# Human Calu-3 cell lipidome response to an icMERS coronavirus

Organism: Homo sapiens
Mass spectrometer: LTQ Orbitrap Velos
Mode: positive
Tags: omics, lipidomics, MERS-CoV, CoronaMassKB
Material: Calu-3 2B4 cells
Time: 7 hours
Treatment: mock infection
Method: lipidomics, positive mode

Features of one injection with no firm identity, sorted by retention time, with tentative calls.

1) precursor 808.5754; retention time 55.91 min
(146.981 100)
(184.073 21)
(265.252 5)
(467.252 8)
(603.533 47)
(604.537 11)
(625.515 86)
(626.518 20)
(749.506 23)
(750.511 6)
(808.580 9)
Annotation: The ion is C44H84NNaO8P+. Likely class: Glycerophospholipids.
Peak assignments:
  146.981 C2H5NaO4P+
  265.252 C18H33O+
  467.252 C23H41NaO6P+
  603.533 C39H71O4+
  749.506 C41H75NaO8P+ (loss of C3H9N)
  808.580 C44H84NNaO8P+ (precursor)

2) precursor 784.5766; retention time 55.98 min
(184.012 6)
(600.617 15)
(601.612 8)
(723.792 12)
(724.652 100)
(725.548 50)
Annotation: Ion formula probably C44H83NO8P+. A better scan would help confirm this. Much of the strong signal is not assigned to this ion.

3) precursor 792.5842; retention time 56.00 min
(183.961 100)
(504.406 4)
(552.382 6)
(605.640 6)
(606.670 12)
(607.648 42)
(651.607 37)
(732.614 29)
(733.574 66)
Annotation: Ion formula probably C46H83NO7P+. Much of the strong signal is not assigned to this ion.

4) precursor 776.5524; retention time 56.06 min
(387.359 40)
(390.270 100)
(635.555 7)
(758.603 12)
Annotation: Ion formula probably C45H79NO7P+.

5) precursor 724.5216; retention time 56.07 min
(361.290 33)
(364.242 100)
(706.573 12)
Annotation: Ion formula probably C41H75NO7P+. A better scan would help confirm this.

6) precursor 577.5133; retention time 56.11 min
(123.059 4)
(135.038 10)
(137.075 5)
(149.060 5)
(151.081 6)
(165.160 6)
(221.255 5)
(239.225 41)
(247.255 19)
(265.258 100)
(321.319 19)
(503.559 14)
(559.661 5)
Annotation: Ion formula probably C37H69O4+. A better scan would help confirm this.

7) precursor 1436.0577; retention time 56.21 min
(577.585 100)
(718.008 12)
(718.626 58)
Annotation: Ion formula probably C78H153N2O16P2+. This ion alone may not settle the call. Much of the strong signal is not assigned to this ion.

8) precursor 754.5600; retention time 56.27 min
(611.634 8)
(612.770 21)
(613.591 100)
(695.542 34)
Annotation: Ion formula probably C43H79NO7P+. What was isolated is the M+2 isotope of that ion.

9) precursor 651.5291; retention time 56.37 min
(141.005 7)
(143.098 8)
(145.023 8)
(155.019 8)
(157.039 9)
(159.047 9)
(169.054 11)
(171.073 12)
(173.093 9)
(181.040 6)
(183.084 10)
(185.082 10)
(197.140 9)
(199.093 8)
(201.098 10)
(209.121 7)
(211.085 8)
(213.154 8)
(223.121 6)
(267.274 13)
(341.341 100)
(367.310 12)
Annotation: Likely formula C43H72O5 ([M+H-H2O]+, ion C43H71O4+). Likely class: Glycerolipids. A better scan would help confirm this.
Peak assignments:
  341.341 C22H45O2+

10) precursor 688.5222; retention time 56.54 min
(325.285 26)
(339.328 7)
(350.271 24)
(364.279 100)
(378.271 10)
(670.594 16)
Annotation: The ion is C38H75NO7P+. A better scan would help confirm this.

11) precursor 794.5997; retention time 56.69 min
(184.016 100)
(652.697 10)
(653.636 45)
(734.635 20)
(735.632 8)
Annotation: A weak lead: PC 38:3, C46H86NO8P, [M+H-H2O]+. A better scan would help confirm this.
Peak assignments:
  184.016 C7H7NO3P+

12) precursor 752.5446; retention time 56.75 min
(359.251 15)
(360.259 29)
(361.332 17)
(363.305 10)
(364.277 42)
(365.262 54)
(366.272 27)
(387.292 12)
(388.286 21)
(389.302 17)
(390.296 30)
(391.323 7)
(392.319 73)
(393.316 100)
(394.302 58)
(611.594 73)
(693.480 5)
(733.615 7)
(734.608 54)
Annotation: Ion formula probably C43H77NO7P+. What was isolated is the M+2 isotope of that ion.

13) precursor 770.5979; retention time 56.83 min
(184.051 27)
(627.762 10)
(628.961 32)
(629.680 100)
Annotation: Ion formula probably C44H85NO7P+. A better scan would help confirm this. Much of the strong signal is not assigned to this ion.

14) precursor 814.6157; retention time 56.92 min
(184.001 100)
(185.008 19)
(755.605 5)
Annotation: A weak lead: PC 38:3, C46H86NO8P, [M+H]+. What was isolated is the M+2 isotope of that ion.

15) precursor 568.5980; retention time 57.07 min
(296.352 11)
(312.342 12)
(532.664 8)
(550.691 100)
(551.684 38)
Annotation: The ion is C37H78NO2+. A better scan would help confirm this.

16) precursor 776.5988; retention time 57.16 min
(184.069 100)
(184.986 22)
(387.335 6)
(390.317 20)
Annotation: Ion formula probably C46H82NO8+. Much of the strong signal is not assigned to this ion.

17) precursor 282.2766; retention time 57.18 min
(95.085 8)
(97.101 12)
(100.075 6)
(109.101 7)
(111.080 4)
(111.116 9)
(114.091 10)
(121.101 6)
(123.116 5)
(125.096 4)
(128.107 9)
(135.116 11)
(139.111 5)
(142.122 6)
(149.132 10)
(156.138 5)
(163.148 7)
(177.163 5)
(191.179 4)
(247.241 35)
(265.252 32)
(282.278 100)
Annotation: A weak lead: FA 18:1 amide, C18H35NO, [M+H]+.
Peak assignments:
  95.085 C7H11+
  97.101 C7H13+
  100.075 C5H10NO+
  109.101 C8H13+
  111.080 C7H11O+
  111.116 C8H15+
  114.091 C6H12NO+
  121.101 C9H13+
  123.116 C9H15+
  125.096 C8H13O+
  128.107 C7H14NO+
  135.116 C10H15+
  139.111 C9H15O+
  142.122 C8H16NO+
  149.132 C11H17+
  156.138 C9H18NO+
  247.241 C18H31+ (loss of H2O + NH3)
  265.252 C18H33O+ (loss of NH3)
  282.278 C18H36NO+ (precursor)

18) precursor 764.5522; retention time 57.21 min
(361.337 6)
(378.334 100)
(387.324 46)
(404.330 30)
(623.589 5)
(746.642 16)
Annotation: The ion is C44H79NO7P+. A better scan would help confirm this.

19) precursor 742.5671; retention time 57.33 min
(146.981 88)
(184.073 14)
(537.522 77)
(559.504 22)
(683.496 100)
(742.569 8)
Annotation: Ion formula probably C40H82NNaO7P+. Likely class: Glycerophospholipids.
Peak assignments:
  146.981 C2H5NaO4P+
  537.522 C35H69O3+
  559.504 C35H68NaO3+
  683.496 C37H73NaO7P+ (loss of C3H9N)
  742.569 C40H82NNaO7P+ (precursor)

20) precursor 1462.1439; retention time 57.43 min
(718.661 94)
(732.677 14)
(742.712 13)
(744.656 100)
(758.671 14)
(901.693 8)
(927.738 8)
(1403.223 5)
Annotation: Ion formula probably C80H164N2NaO14P2+. This ion alone may not settle the call. Much of the strong signal is not assigned to this ion.

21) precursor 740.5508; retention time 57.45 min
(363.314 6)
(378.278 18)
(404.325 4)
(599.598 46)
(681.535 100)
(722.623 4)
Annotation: The ion is C40H80NNaO7P+. A better scan would help confirm this. Much of the strong signal is not assigned to this ion.

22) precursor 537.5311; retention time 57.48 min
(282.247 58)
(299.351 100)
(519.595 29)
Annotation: Ion formula probably C34H69N2O2+. A better scan would help confirm this. Much of the strong signal is not assigned to this ion.
